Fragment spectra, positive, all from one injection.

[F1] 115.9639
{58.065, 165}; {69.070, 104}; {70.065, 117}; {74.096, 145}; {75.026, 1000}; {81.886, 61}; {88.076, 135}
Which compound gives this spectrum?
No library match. No formula scored well. RT 849 s.

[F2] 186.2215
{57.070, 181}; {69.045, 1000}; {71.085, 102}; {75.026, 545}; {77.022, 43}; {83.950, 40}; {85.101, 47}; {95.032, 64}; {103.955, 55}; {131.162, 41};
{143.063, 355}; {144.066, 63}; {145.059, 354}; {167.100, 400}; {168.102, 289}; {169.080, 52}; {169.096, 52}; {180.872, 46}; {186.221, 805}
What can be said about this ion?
Tentative composition C12H28N+. This spectrum alone may not be enough to confirm it. Some main peaks are unassigned, so the spectrum may be mixed. RT 839 s.

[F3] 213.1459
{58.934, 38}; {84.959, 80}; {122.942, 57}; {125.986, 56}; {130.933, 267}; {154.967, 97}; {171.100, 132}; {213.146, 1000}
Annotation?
Reads as inorganic or metal-containing ion. A better scan would help confirm this. RT 854 s.

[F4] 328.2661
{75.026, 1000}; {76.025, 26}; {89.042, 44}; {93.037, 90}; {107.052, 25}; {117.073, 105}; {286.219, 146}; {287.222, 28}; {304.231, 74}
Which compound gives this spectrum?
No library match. Ranked ion formulas (unconfirmed): C19H38NOS+, score 0.43. Losses from the precursor: C3H6 to 286.219. RT 842 s.

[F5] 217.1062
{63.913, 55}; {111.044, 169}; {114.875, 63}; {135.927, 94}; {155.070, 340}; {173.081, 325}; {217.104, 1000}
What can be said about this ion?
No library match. Ranked ion formulas (unconfirmed): C10H17O5+, score 0.24. RT 851 s.

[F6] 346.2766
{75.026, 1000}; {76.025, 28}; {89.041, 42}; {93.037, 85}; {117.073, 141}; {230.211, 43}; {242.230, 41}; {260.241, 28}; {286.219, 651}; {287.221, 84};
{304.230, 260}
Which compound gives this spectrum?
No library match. Ranked ion formulas (unconfirmed): C19H40NO2S+, score 0.85. If right, neutral C19H39NO2S, [M+H]+. If C19H40NO2S+: assigned ions: 304.230 C16H34NO2S+, 286.219 C16H32NOS+, 230.211 C13H28NO2+, 117.073 C6H13S+, 93.037 C3H9OS+, 89.041 C4H9S+, 75.026 C3H7S+. Losses from the precursor: C3H6 to 304.230. RT 843 s.

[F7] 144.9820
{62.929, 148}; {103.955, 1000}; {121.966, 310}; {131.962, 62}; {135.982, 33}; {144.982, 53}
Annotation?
Reads as inorganic or metal-containing ion. RT 846 s.

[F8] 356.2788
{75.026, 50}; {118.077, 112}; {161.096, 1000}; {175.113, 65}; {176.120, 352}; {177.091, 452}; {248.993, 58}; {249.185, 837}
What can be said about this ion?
Tentatively 1,4-bis(2-tert-butylperoxypropan-2-yl)benzene, CC(C)(C)OOC(C)(C)c1ccc(C(C)(C)OOC(C)(C)C)cc1 (C20H34O4, [M+NH4]+). RT 850 s.
Assigned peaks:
118.077 C9H10+•
161.096 C11H13O+
176.120 C12H16O+•
177.091 C11H13O2+
Structure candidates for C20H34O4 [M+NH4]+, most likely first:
1,4-bis(2-tert-butylperoxypropan-2-yl)benzene, CC(C)(C)OOC(C)(C)c1ccc(C(C)(C)OOC(C)(C)C)cc1 0.57
other 0.43

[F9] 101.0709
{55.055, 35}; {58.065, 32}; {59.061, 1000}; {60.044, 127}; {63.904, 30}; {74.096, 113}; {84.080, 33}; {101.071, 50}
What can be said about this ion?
C4H9N2O+; most likely C4H8N2O as [M+H]+. No structure assigned. Class: Carboxylic acids and derivatives. RT 836 s.
Assigned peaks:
59.061 C2H7N2+
60.044 C2H6NO+
101.071 C4H9N2O+ precursor
Structure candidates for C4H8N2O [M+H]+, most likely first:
N-(1-aminoethylidene)acetamide, CC(=O)N=C(C)N 0.20
N-(methyliminomethyl)acetamide, CN=CNC(C)=O 0.05
other 0.75

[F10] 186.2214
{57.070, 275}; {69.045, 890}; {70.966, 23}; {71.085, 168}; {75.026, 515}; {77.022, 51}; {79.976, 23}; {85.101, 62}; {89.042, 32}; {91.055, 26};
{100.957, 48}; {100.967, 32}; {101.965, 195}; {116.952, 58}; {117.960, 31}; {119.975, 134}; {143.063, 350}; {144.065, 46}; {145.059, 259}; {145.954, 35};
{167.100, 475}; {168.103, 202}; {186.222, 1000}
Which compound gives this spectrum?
Tentative composition C12H28N+. A better scan would help confirm this. Some main peaks are unassigned, so the spectrum may be mixed. RT 849 s.

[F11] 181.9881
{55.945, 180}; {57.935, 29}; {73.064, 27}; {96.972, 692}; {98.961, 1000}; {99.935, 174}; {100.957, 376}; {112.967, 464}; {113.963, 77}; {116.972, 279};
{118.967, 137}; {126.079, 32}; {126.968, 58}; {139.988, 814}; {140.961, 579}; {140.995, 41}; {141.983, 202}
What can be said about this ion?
Reads as inorganic or metal-containing ion. RT 851 s.

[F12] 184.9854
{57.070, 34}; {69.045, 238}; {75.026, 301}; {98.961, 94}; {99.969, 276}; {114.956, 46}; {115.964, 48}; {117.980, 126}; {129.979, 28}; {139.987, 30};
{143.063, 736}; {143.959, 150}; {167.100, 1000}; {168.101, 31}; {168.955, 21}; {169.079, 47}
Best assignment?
Reads as inorganic or metal-containing ion. A better scan would help confirm this. RT 849 s.

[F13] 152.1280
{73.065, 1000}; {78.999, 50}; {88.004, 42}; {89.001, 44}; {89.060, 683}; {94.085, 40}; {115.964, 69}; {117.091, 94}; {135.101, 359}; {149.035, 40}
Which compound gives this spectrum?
Likely 2-(2-Ethoxyethoxy)ethanol, CCOCCOCCO (C6H14O3, [M+NH4]+). Class: Organooxygen compounds. RT 838 s.
Assigned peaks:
73.065 C4H9O+ (piece *CCOCC)
89.060 C4H9O2+
117.091 C6H13O2+
135.101 C6H15O3+
Structure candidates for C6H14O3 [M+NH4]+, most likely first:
2-(2-Ethoxyethoxy)ethanol, CCOCCOCCO 0.80
other 0.20

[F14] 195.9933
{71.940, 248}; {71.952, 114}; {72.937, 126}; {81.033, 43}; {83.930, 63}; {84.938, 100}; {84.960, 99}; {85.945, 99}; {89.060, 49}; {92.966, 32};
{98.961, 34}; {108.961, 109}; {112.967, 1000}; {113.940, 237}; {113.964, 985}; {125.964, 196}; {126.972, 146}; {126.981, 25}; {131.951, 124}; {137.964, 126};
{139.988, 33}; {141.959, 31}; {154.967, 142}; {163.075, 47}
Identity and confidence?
Reads as inorganic or metal-containing ion. RT 854 s.

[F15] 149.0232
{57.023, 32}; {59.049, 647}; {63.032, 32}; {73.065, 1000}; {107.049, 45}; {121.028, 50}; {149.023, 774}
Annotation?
The ion is C8H5O3+. A better scan would help confirm this. Some main peaks are unassigned, so the spectrum may be mixed. RT 846 s.

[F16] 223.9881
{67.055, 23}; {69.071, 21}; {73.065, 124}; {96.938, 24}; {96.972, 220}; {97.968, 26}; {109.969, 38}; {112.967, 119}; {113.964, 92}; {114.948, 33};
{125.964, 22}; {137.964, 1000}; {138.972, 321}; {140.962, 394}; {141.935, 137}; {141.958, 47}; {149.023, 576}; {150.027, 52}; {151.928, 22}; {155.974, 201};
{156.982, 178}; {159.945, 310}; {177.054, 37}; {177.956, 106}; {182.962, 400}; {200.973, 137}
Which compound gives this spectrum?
Reads as inorganic or metal-containing ion. RT 851 s.

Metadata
Organisms in the study include: Aspergillaceae sp., Meruliaceae sp.
Acquired on: Q Exactive Plus
Extract: ethanol swab extract
Method: reverse phase LC-MS/MS, Q Exactive Plus
Material: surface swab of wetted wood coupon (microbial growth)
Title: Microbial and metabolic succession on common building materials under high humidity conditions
Tags: metabolomics, built environment, wood
